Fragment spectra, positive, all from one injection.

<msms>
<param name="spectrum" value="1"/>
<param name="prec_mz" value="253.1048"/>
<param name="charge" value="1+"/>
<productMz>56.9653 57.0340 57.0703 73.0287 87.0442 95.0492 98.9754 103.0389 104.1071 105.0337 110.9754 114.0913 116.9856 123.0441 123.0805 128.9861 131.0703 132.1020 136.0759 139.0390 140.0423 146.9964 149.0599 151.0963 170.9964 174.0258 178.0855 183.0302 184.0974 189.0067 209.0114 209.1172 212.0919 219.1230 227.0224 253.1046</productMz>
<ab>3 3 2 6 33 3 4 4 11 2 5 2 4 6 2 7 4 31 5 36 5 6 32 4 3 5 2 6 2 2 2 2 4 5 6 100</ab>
<annotation>"" "C3H5O+" "C4H9+" "C3H5O2+" "C4H7O2+" "C6H7O+" "" "C4H7O3+" "" "C7H5O+" "" "" "" "C7H7O2+" "C8H11O+" "" "C6H11O3+" "" "" "C7H7O3+" "" "" "C9H9O2+" "C6H15O4+" "" "" "" "" "" "" "" "" "" "" "" "C11H18NaO5+ precursor"</annotation>
</msms>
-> Ion C11H18NaO5+, likely [M+Na]+ of C11H18O5; structure open. This scan alone may not settle the call. (p = 0.76). It comes off at 1.4 min.

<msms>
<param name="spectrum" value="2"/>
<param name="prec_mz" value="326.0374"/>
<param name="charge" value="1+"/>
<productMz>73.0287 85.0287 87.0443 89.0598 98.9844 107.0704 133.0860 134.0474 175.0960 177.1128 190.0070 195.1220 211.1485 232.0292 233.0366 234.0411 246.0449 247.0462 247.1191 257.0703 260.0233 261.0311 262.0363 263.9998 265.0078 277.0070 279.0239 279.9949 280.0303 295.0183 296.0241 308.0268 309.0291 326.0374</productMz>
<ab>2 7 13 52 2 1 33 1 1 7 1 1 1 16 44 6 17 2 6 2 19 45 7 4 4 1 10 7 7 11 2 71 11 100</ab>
<annotation>"" "C4H5O2+" "C4H7O2+" "" "" "" "" "" "" "" "" "" "" "C9H6N5OS+ (C2H6O2S lost)" "" "" "C10H8N5OS+ (CH4O2S lost)" "" "" "" "C10H6N5O2S+ (CH6OS lost)" "C10H7N5O2S+•" "" "C9H6N5OS2+ (*c1sc2nc3nc(N)[nH]c(=O)c3nc2c1SC)" "" "" "C10H9N5OS2+•" "C9H6N5O2S2+ (C2H6O lost)" "C10H10N5OS2+ (CH2O2 lost)" "C10H9N5O2S2+•" "" "C11H10N5O2S2+ (H2O lost)" "" "C11H12N5O3S2+ precursor"</annotation>
</msms>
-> Likely Urothion, CSc1c(C(O)CO)sc2nc3nc(N)[nH]c(=O)c3nc12 (C11H11N5O3S2, [M+H]+). (p = 0.74). It comes off at 1.4 min.
Chance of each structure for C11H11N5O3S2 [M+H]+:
  Urothion, CSc1c(C(O)CO)sc2nc3nc(N)[nH]c(=O)c3nc12, p=74%
  none of these, p=26%

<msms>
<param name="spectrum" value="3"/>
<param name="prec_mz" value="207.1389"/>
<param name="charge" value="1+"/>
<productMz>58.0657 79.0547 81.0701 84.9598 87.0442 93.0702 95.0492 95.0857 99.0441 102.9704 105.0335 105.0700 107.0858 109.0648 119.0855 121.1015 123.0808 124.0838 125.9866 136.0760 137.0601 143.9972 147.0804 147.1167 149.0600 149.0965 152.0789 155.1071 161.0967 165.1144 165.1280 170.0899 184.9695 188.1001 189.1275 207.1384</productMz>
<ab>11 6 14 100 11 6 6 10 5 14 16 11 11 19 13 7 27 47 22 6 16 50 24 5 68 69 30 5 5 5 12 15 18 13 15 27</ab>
<annotation>"" "C6H7+" "C6H9+" "" "C4H7O2+" "C7H9+" "C6H7O+" "C7H11+" "C5H7O2+" "" "C7H5O+" "C8H9+" "C8H11+" "C7H9O+ (C6H10O lost)" "C9H11+ (C4H8O2 lost)" "C9H13+ (C4H6O2 lost)" "C8H11O+ (C5H8O lost)" "" "" "" "C8H9O2+ (C5H10 lost)" "" "C10H11O+ (C3H8O lost)" "C11H15+ (C2H4O2 lost)" "C9H9O2+ (C4H10 lost)" "C10H13O+ (C3H6O lost)" "" "C9H15O2+ (C4H4 lost)" "C11H13O+ (C2H6O lost)" "" "C11H17O+ (C2H2O lost)" "" "" "" "C13H17O+ (H2O lost)" "C13H19O2+ precursor"</annotation>
</msms>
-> Ion C13H19O2+, likely [M+H]+ of C13H18O2; structure open. (p = 0.89). It comes off at 1.4 min.

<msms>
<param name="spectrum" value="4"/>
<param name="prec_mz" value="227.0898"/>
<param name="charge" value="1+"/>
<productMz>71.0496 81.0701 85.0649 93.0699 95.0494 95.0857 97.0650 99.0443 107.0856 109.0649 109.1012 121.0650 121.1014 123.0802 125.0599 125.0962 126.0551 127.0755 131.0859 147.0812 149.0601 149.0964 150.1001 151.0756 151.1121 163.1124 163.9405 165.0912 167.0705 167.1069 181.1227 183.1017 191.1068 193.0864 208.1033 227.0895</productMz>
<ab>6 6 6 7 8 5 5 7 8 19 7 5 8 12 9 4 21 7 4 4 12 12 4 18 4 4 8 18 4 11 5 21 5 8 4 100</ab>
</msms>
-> By mass alone: 121.1014 C9H13+, 109.1012 C8H13+, 107.0856 C8H11+, 95.0857 C7H11+, 93.0699 C7H9+, 81.0701 C6H9+, 71.0496 C4H7O+. It comes off at 1.4 min.

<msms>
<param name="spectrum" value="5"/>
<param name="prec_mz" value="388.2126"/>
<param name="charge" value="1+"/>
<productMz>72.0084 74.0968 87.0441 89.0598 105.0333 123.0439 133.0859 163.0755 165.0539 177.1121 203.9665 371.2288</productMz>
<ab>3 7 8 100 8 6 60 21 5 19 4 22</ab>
<annotation>"" "C4H12N+" "C4H7O2+" "" "C7H5O+" "C7H7O2+" "" "C10H11O2+" "C9H9O3+" "" "" ""</annotation>
</msms>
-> Best ion formula, uncertain: C22H30NO5+. (p = 0.64). It comes off at 1.4 min.

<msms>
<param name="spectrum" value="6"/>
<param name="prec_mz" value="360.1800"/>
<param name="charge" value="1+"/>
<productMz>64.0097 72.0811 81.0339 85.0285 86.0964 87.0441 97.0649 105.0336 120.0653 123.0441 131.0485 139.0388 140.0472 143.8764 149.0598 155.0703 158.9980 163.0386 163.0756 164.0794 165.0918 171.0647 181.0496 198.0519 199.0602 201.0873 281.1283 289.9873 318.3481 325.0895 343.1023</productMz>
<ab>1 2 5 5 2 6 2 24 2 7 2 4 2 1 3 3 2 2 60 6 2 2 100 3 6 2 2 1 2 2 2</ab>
<annotation>"" "" "C5H5O+" "C4H5O2+" "" "C4H7O2+" "" "C7H5O+" "" "C7H7O2+" "" "" "" "" "" "" "" "" "C10H11O2+" "" "" "" "C9H9O4+" "" "C9H11O5+" "" "" "" "" "" ""</annotation>
</msms>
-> Ion C20H26NO5+, likely [M+NH4]+ of C20H22O5; structure open. (p = 0.73). It comes off at 1.5 min.
Chance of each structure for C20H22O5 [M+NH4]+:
  Di(propylene glycol) dibenzoate, CC(COCC(C)OC(=O)c1ccccc1)OC(=O)c1ccccc1, p=9%
  2-(2-benzoyloxypropoxy)propyl benzoate, CC(COC(=O)c1ccccc1)OCC(C)OC(=O)c1ccccc1, p=4%
  3-(3-benzoyloxypropoxy)propyl benzoate, O=C(OCCCOCCCOC(=O)c1ccccc1)c1ccccc1, p=4%
  none of these, p=83%

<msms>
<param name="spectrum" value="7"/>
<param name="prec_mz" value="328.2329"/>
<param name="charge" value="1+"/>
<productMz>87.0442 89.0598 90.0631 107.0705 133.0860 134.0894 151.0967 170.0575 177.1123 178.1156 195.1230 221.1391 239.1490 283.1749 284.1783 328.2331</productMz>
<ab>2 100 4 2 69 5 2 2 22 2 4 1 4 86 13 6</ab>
<annotation>"" "C4H9O2+" "" "" "C6H13O3+" "" "" "" "C8H17O4+" "" "C8H19O5+" "" "C10H23O6+ (C4H11NO lost)" "C12H27O7+ (C2H7N lost)" "" "C14H34NO7+ precursor"</annotation>
</msms>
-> Tentatively CCOCCOCCOCCOCCOCCOCCO (C14H30O7, [M+NH4]+). Likely class: Organooxygen compounds. (p = 0.63). It comes off at 1.5 min.
Chance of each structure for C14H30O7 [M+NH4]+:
  CCOCCOCCOCCOCCOCCOCCO, p=63%
  none of these, p=37%

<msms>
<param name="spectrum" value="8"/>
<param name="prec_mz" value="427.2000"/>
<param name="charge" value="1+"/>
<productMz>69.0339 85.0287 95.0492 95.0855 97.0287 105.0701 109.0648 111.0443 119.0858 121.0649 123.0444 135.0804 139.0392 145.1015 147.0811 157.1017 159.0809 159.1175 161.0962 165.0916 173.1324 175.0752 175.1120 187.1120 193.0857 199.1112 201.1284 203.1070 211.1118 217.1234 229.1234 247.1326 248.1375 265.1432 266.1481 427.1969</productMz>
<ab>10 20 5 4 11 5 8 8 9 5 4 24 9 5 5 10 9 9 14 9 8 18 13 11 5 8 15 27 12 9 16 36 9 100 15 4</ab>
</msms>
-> Formula candidates: C20H32N2O6P+, score 0.11. By mass alone: 173.1324 C13H17+, 159.1175 C12H15+, 157.1017 C12H13+, 145.1015 C11H13+, 119.0858 C9H11+, 85.0287 C4H5O2+. It comes off at 1.5 min.

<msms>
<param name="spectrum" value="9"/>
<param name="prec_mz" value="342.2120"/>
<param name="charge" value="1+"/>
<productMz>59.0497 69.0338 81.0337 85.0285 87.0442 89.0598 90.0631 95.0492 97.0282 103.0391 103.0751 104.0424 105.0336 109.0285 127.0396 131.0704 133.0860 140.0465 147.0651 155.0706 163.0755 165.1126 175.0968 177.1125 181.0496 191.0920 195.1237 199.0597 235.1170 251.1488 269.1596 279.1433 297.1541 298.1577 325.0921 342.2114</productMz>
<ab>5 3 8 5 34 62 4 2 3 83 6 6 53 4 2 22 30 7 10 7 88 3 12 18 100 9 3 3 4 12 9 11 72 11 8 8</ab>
<annotation>"C3H7O+" "" "C5H5O+" "C4H5O2+" "C4H7O2+" "C4H9O2+" "" "" "" "C4H7O3+" "C5H11O2+" "" "C7H5O+" "C6H5O2+" "" "C6H11O3+" "C6H13O3+" "" "C6H11O4+" "C8H11O3+" "C10H11O2+" "" "C8H15O4+" "C8H17O4+" "C9H9O4+" "" "" "" "" "C11H23O6+ (C3H9NO2 lost)" "C11H25O7+ (C3H7NO lost)" "C12H23O7+ (C2H9NO lost)" "C12H25O8+ (C2H7N lost)" "" "" "C14H32NO8+ precursor"</annotation>
</msms>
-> Ion C14H32NO8+, likely [M+NH4]+ of C14H28O8; structure open. (p = 0.88). It comes off at 1.5 min.
Chance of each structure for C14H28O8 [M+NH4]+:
  CCOC(=O)COCCOCCOCCOCCOCCO, p=12%
  none of these, p=88%

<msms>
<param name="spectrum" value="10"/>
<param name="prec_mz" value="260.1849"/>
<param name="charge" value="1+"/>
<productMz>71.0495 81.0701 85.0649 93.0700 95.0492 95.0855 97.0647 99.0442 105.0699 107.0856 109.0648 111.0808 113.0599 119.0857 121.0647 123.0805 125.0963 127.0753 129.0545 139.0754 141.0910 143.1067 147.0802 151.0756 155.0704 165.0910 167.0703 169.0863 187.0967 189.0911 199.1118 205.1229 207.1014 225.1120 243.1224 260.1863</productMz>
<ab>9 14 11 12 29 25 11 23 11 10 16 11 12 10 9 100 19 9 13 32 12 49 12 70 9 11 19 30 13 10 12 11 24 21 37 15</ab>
<annotation>"C4H7O+" "C6H9+" "C5H9O+" "C7H9+" "C6H7O+" "C7H11+" "C6H9O+" "C5H7O2+" "C8H9+" "C8H11+" "C7H9O+" "C7H11O+" "C6H9O2+" "C9H11+" "C8H9O+" "C8H11O+" "C8H13O+" "C7H11O2+" "C6H9O3+" "C8H11O2+" "C8H13O2+" "C8H15O2+" "C10H11O+" "" "" "C10H13O2+ (C3H13NO2 lost)" "" "" "C9H15O4+ (C4H11N lost)" "" "" "" "" "" "" "C13H26NO4+ precursor"</annotation>
</msms>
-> Best ion formula, uncertain: C13H26NO4+. (p = 0.59). It comes off at 1.5 min.

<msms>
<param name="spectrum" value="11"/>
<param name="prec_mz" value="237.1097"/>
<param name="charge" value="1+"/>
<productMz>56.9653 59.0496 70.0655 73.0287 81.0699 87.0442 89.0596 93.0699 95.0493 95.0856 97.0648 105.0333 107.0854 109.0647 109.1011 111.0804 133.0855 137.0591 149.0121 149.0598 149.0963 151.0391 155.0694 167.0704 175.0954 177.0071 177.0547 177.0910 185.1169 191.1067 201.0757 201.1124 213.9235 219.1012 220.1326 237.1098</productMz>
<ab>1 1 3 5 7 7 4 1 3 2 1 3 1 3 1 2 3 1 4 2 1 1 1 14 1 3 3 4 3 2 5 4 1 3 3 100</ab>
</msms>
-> By mass alone: 109.1011 C8H13+, 107.0854 C8H11+, 95.0856 C7H11+, 93.0699 C7H9+, 89.0596 C4H9O2+, 87.0442 C4H7O2+, 81.0699 C6H9+, 73.0287 C3H5O2+, 70.0655 C4H8N+, 59.0496 C3H7O+. Possible markers: 89.0596 (polyethylene glycol unit), 70.0655 (proline immonium). It comes off at 1.5 min.

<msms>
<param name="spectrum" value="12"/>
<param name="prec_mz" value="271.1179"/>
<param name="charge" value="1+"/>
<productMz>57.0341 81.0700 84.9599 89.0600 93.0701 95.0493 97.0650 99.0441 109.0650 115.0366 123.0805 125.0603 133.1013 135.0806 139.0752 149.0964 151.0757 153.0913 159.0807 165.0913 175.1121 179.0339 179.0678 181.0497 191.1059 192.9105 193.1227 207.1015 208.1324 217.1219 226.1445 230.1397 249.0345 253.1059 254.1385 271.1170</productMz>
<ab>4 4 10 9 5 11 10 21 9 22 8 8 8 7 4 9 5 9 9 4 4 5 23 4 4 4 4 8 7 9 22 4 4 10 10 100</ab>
<annotation>"C3H5O+" "C6H9+" "" "C4H9O2+" "C7H9+" "C6H7O+" "C6H9O+" "C5H7O2+" "C7H9O+" "" "C8H11O+" "C7H9O2+" "C10H13+" "C9H11O+" "C8H11O2+" "C10H13O+" "C9H11O2+" "C9H13O2+" "C11H11O+" "C10H13O2+" "C12H15O+ (CH4O5 lost)" "" "" "C9H9O4+ (C4H10O2 lost)" "C12H15O2+ (CH4O4 lost)" "" "C12H17O2+ (CH2O4 lost)" "C12H15O3+ (CH2O2 + H2O lost)" "" "" "" "" "" "C13H17O5+ (H2O lost)" "" "C13H19O6+ precursor"</annotation>
</msms>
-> Best ion formula, uncertain: C13H19O6+. (p = 0.57). It comes off at 1.6 min.
Chance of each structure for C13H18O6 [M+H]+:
  3,6,9,12-tetraoxotridecanoic acid, CC(=O)CCC(=O)CCC(=O)CCC(=O)CC(=O)O, p=7%
  COC(=O)C1C2(C)CCC(OC(C)=O)C1(C)C(=O)O2, p=3%
  none of these, p=90%

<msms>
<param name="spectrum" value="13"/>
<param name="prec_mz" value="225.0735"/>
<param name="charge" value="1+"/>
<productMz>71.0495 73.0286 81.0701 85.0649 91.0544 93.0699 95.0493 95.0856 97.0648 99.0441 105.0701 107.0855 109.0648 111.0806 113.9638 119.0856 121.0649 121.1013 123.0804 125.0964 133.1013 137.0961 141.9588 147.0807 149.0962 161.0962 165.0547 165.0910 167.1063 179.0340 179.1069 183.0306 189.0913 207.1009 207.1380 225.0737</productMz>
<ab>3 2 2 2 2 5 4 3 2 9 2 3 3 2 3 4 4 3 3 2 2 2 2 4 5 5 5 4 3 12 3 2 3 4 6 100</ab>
<annotation>"C4H7O+" "C3H5O2+" "C6H9+" "C5H9O+" "C7H7+" "C7H9+" "C6H7O+" "C7H11+" "C6H9O+" "C5H7O2+" "C8H9+" "C8H11+" "C7H9O+" "C7H11O+" "" "" "C8H9O+" "" "C8H11O+" "" "" "" "" "" "" "" "C9H9O3+ (H5NaO2 lost)" "" "" "" "" "" "" "" "" "C9H14NaO5+ precursor"</annotation>
</msms>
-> Ion C9H14NaO5+, likely [M+Na]+ of C9H14O5; structure open. (p = 0.74). It comes off at 1.6 min.

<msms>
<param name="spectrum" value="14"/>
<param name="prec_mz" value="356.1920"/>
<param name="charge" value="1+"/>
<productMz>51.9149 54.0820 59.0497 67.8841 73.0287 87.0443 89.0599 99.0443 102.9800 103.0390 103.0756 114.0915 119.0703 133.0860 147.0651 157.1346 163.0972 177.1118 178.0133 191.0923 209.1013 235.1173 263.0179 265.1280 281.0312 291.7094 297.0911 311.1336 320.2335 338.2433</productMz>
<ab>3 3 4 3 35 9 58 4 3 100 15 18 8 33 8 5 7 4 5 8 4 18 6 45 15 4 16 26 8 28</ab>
<annotation>"" "" "C3H7O+" "" "C3H5O2+" "C4H7O2+" "C4H9O2+" "C5H7O2+" "" "C4H7O3+" "C5H11O2+" "" "C5H11O3+" "C6H13O3+" "C6H11O4+" "" "C7H15O4+" "C8H17O4+" "" "C8H15O5+" "C8H17O6+" "C10H19O6+" "" "C11H21O7+ (C3H9NO2 lost)" "" "" "" "C12H23O9+ (C2H7N lost)" "" ""</annotation>
</msms>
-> Best ion formula, uncertain: C14H30NO9+. (p = 0.69). It comes off at 1.6 min.

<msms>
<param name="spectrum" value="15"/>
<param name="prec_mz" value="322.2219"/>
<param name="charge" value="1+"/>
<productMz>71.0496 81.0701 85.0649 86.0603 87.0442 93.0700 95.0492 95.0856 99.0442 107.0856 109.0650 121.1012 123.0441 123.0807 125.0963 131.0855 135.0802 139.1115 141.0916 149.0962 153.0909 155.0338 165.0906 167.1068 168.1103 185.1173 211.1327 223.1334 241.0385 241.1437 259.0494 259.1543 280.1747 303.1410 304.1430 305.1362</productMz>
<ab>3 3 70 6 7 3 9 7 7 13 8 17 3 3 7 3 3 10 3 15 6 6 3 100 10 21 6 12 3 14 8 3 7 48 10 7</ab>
<annotation>"" "" "C5H9O+" "" "C4H7O2+" "" "C6H7O+" "C7H11+" "C5H7O2+" "C8H11+" "C7H9O+" "C9H13+" "" "" "C8H13O+" "" "" "C9H15O+" "" "C10H13O+" "C9H13O2+" "C7H7O4+" "" "C10H15O2+" "" "" "C12H19O3+" "C13H19O3+ (C2H13NO3 lost)" "" "C13H21O4+ (C2H11NO2 lost)" "" "" "C12H26NO6+ (C3H6 lost)" "" "" ""</annotation>
</msms>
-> Ion C15H32NO6+, likely [M+NH4]+ of C15H28O6; structure open. (p = 0.86). It comes off at 1.6 min.

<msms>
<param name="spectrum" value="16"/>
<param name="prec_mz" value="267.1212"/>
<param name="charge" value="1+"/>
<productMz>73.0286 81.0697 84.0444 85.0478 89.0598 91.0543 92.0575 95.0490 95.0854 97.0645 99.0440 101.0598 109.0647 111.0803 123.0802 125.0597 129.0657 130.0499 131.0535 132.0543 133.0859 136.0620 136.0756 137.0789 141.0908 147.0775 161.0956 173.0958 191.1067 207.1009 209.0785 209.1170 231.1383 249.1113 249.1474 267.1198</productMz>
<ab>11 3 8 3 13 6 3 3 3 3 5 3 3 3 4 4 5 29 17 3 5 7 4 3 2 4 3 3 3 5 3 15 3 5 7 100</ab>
<annotation>"C3H5O2+" "C6H9+" "" "" "C4H9O2+" "C7H7+" "" "C6H7O+" "C7H11+" "C6H9O+" "C5H7O2+" "C5H9O2+" "C7H9O+" "C7H11O+" "C8H11O+" "C7H9O2+" "" "" "" "" "C6H13O3+" "" "" "" "C8H13O2+" "C8H12NaO+" "C11H13O+" "C12H13O+ (H7NaO4 lost)" "C12H15O2+ (H5NaO3 lost)" "C12H15O3+ (H5NaO2 lost)" "C9H14NaO4+ (C3H6O lost)" "C12H17O3+ (H3NaO2 lost)" "" "C12H18NaO4+ (H2O lost)" "" "C12H20NaO5+ precursor"</annotation>
</msms>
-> Ion C12H20NaO5+, likely [M+Na]+ of C12H20O5; structure open. This scan alone may not settle the call. (p = 0.80). It comes off at 1.6 min.

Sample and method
Source: Homo sapiens
Acquired on: Q Exactive
Method: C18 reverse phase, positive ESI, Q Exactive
Material: feces
Extract: ethanol-water (9:1)
Keywords: SEED, untargeted metabolomics, fecal
MassIVE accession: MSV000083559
